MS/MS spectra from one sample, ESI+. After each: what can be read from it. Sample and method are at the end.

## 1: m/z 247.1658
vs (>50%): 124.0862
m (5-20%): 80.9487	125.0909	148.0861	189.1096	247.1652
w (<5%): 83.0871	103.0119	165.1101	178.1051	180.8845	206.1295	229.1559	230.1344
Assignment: Composition C12H19N6+; not identified further. A better scan would help confirm this. Confidence 0.96. tR 567 s.
Fragment ions: 247.1652 = precursor | 148.0861 = C8H10N3+ | 124.0862 = C6H10N3+

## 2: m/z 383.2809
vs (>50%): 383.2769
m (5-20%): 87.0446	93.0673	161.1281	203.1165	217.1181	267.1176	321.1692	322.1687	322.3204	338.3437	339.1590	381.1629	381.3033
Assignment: Best ion formula, uncertain: C22H39O5+. A better scan would help confirm this. tR 580 s.

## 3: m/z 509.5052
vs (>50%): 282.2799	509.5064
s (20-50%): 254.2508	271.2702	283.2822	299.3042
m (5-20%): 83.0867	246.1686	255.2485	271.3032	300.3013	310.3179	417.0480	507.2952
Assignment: Best ion formula, uncertain: C32H65N2O2+. tR 582 s.

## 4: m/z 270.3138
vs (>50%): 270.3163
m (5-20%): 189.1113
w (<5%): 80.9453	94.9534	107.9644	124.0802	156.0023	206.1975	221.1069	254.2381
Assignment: Best ion formula, uncertain: C18H40N+. A better scan would help confirm this. tR 588 s.

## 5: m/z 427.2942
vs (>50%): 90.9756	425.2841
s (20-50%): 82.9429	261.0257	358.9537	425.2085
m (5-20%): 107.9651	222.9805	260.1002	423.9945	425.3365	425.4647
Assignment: Best ion formula, uncertain: C26H39N2O3+. A better scan would help confirm this. tR 597 s.

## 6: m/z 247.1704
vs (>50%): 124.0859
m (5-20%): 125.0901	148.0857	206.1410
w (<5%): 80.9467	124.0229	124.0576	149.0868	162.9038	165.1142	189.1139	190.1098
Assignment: Best ion formula, uncertain: C16H23O2+. A better scan would help confirm this. Much of the strong signal is not assigned to this ion. tR 600 s.

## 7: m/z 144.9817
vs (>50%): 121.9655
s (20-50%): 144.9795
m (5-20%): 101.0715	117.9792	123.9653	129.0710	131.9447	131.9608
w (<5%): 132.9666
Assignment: Likely inorganic or metal-containing ion. Confidence 0.80. tR 601 s.

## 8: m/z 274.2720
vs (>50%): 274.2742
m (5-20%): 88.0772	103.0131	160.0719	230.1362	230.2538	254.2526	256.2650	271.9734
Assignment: Best ion formula, uncertain: C16H36NO2+. A better scan would help confirm this. tR 603 s.

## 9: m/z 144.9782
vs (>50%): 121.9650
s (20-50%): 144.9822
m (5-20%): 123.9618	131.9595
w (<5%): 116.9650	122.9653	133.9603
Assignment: Likely inorganic or metal-containing ion. Confidence 0.80. tR 609 s.

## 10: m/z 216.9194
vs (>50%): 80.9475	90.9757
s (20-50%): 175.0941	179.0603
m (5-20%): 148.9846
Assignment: Likely inorganic or metal-containing ion. Confidence 0.80. tR 614 s.

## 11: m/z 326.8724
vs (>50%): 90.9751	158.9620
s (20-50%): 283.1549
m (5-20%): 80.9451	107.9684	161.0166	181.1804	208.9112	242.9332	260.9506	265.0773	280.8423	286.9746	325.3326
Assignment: Likely inorganic or metal-containing ion. A better scan would help confirm this. Confidence 0.78. tR 614 s.

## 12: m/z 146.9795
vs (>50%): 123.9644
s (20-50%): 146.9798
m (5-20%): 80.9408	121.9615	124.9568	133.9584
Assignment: Likely inorganic or metal-containing ion. Confidence 0.80. tR 615 s.

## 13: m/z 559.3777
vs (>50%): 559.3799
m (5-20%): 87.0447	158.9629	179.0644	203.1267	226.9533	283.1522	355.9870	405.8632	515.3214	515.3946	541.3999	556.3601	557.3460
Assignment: Low-mass fragments fit 87.0447 C4H7O2+. tR 617 s.

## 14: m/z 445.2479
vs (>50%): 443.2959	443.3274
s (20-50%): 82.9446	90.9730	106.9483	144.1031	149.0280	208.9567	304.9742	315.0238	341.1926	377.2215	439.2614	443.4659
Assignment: Best ion formula, uncertain: C28H33N2O3+. A better scan would help confirm this. tR 617 s.

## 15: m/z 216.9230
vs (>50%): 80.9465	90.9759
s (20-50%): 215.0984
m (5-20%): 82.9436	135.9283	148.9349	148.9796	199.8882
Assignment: Probably not a sample metabolite as such: salt cluster ion, C2H2O4ClNa4+. Confidence 0.97. tR 622 s.

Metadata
Sample origin: Homo sapiens
Mass spectrometer: maXis
Study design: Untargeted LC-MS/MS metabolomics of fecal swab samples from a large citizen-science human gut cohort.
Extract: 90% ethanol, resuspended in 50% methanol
Material: feces
Title: AmericanGut3K dataset
Keywords: Fecal
MassIVE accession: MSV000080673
